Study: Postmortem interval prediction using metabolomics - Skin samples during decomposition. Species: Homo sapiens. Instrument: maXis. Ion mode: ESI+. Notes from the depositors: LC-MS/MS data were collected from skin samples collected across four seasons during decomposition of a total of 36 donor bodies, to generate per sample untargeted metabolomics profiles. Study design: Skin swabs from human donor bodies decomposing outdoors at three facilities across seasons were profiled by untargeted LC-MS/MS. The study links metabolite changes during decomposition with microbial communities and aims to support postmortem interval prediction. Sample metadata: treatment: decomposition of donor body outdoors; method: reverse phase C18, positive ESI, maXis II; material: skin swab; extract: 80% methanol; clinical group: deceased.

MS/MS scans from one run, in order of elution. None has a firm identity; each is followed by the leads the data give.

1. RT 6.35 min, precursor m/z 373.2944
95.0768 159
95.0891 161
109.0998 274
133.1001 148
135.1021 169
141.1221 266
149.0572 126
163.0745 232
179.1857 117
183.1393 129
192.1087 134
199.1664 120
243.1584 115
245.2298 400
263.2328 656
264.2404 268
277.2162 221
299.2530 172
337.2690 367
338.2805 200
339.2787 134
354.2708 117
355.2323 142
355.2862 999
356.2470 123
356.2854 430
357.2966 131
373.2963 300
Fragments: 355.2862 C21H39O4+, 277.2162 C18H29O2+, 163.0745 C10H11O2+, 109.0998 C8H13+. Tentative composition C21H41O5+. Much of the strong signal is not assigned to this ion.

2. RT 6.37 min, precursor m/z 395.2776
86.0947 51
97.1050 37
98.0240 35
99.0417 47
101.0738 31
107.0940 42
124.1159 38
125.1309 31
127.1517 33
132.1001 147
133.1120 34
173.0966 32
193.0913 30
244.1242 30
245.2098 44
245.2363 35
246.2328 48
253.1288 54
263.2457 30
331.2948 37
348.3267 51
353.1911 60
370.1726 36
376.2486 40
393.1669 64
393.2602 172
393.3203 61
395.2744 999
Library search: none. No confident formula. By mass alone: 125.1309 C9H17+, 86.0947 C5H12N+. Commonly read as 86.0947 (leucine or isoleucine immonium), though other structures fit.

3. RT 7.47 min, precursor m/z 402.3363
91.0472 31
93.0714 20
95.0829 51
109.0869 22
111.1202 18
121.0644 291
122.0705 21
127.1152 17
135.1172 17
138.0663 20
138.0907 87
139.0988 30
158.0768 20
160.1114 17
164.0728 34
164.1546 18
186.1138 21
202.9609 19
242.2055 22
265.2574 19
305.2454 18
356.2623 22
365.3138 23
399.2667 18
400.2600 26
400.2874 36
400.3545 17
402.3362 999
C26H44NO2+; most likely C26H43NO2 as [M+H]+. No structure assigned. Likely class: Phenols.

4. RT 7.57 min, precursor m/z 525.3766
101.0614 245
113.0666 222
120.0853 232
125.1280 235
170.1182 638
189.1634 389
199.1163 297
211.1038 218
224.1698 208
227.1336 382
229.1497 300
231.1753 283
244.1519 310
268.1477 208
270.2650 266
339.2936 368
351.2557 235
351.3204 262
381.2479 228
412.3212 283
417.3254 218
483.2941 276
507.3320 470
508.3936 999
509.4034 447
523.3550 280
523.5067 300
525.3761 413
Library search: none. No confident formula. By mass alone: 101.0614 C5H9O2+.

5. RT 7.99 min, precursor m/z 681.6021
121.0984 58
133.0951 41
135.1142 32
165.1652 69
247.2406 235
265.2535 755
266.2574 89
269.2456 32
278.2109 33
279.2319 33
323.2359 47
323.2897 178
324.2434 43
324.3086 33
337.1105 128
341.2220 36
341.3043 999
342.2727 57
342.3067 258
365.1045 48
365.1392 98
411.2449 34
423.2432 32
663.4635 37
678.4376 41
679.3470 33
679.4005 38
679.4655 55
Tentative composition C42H81O6+. A better scan would help confirm this.

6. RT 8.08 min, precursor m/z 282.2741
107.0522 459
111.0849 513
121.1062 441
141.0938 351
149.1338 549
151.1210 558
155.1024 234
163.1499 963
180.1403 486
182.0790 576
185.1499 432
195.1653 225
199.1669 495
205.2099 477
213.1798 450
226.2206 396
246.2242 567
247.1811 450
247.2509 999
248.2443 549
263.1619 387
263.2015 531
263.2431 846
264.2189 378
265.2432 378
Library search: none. No confident formula.

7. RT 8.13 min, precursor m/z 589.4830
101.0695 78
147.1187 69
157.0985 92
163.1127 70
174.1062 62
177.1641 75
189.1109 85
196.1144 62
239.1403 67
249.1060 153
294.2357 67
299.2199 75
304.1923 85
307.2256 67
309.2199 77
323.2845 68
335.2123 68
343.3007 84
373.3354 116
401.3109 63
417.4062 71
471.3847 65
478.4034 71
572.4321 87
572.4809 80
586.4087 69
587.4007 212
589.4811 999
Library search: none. No confident formula. By mass alone: 101.0695 C4H9N2O+.
